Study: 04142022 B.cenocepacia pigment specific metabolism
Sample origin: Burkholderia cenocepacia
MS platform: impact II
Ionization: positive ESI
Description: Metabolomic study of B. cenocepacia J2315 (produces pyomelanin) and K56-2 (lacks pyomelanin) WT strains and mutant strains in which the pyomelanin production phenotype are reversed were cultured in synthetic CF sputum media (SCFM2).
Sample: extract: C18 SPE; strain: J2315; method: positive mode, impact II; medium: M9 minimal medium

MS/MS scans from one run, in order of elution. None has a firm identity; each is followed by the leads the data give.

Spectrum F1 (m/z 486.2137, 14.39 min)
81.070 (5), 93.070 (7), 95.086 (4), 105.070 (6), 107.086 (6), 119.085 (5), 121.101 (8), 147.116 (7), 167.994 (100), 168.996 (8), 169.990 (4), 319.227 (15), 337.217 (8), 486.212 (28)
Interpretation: Fragments with one fitting formula: 147.116 C11H15+, 121.101 C9H13+, 107.086 C8H11+, 105.070 C8H9+, 93.070 C7H9+. Formula: undetermined. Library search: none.

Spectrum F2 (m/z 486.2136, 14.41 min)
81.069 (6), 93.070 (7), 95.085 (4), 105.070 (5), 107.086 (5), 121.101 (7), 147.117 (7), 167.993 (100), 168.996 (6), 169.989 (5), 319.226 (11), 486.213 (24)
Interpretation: Fragments with one fitting formula: 147.117 C11H15+, 121.101 C9H13+, 105.070 C8H9+, 93.070 C7H9+, 81.069 C6H9+. Formula: undetermined. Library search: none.

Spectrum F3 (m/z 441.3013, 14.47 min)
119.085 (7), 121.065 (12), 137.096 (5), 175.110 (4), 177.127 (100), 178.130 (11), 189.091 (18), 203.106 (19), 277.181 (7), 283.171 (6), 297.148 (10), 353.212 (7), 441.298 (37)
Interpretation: Likely formula C28H40O4 ([M+H]+, ion C28H41O4+). Likely class: Benzene and substituted derivatives. Estimated probability 0.83.

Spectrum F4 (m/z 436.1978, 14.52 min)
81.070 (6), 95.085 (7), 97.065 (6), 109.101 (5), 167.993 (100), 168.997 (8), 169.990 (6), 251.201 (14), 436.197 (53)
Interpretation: Fragments with one fitting formula: 97.065 C6H9O+, 95.085 C7H11+, 81.070 C6H9+. Formula: undetermined. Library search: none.

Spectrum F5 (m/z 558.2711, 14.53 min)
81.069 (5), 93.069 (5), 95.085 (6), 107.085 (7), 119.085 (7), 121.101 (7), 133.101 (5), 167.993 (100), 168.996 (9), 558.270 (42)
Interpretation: Fragments with one fitting formula: 121.101 C9H13+, 119.085 C9H11+, 107.085 C8H11+, 95.085 C7H11+, 93.069 C7H9+. Formula: undetermined. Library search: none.

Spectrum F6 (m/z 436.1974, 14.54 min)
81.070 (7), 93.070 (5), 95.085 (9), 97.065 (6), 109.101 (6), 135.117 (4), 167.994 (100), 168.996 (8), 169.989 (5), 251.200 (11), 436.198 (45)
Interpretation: Fragments with one fitting formula: 109.101 C8H13+, 97.065 C6H9O+, 95.085 C7H11+, 81.070 C6H9+. Formula: undetermined. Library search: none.

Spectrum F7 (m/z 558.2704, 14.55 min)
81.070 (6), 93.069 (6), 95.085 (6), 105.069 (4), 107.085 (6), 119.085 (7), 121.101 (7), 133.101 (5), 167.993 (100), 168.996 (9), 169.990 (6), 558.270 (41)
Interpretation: Fragments with one fitting formula: 121.101 C9H13+, 119.085 C9H11+, 107.085 C8H11+, 95.085 C7H11+, 81.070 C6H9+. Formula: undetermined. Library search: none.

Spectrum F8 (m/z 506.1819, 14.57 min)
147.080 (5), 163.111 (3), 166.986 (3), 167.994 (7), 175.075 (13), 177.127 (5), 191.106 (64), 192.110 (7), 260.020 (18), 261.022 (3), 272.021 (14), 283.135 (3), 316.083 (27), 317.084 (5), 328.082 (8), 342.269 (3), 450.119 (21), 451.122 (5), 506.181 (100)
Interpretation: Losses from the precursor: C4H8 to 450.119. Fragments with one fitting formula: 163.111 C11H15O+. Formula: undetermined. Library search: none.

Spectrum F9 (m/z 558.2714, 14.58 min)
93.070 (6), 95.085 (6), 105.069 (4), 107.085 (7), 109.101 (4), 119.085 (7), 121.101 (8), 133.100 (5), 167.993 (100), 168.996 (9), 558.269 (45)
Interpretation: Fragments with one fitting formula: 121.101 C9H13+, 119.085 C9H11+, 107.085 C8H11+, 95.085 C7H11+, 93.070 C7H9+. Formula: undetermined. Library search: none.

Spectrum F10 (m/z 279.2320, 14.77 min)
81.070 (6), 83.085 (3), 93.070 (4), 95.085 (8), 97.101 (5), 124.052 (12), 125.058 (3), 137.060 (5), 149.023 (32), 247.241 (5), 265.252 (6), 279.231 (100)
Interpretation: Likely formula C18H30O2 ([M+H]+, ion C18H31O2+).

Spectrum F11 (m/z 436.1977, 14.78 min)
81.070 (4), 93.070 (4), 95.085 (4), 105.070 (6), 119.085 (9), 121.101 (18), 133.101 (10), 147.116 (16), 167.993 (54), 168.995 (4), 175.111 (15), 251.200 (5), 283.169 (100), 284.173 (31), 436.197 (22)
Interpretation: Fragments with one fitting formula: 147.116 C11H15+, 133.101 C10H13+, 121.101 C9H13+, 119.085 C9H11+, 105.070 C8H9+. Formula: undetermined. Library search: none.

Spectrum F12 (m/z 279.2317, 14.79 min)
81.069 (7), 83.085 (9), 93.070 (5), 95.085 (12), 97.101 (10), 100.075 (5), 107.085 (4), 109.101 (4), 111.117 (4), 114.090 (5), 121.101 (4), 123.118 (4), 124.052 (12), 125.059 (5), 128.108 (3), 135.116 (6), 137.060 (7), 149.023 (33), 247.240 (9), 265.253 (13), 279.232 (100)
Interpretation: Likely formula C18H30O2 ([M+H]+, ion C18H31O2+). Estimated probability 0.80.

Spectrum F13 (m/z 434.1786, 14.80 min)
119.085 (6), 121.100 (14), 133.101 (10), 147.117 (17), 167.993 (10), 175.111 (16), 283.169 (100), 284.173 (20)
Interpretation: Fragments with one fitting formula: 147.117 C11H15+, 133.101 C10H13+, 121.100 C9H13+, 119.085 C9H11+. Formula: undetermined. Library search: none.

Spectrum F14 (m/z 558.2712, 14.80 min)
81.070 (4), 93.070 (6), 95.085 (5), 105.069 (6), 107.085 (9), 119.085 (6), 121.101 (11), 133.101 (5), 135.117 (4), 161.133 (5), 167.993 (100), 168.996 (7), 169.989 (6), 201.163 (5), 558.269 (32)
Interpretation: Fragments with one fitting formula: 121.101 C9H13+, 119.085 C9H11+, 107.085 C8H11+, 105.069 C8H9+, 93.070 C7H9+. Formula: undetermined. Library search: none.

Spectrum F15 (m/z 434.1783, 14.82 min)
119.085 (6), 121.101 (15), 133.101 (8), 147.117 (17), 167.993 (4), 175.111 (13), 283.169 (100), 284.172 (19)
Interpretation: Fragments with one fitting formula: 147.117 C11H15+, 133.101 C10H13+, 121.101 C9H13+, 119.085 C9H11+. Formula: undetermined. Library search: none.

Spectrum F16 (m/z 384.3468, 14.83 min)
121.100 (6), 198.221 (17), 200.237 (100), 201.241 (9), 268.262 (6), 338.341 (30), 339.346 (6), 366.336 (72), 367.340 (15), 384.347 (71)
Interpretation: Losses from the precursor: H2O to 366.336, CH2O2 to 338.341. Likely formula C23H45NO3 ([M+H]+, ion C23H46NO3+). Likely class: Fatty Acyls. Estimated probability 0.99.
Ranked candidates for C23H45NO3 [M+H]+: CCCCCCCCCCCCCNC(=O)CCCCCCCCC(=O)O (in silico) 0.11; CCCCCCCCCCCCN(C)C(=O)CCCCCCCCC(=O)O (in silico) 0.03; not listed 0.86
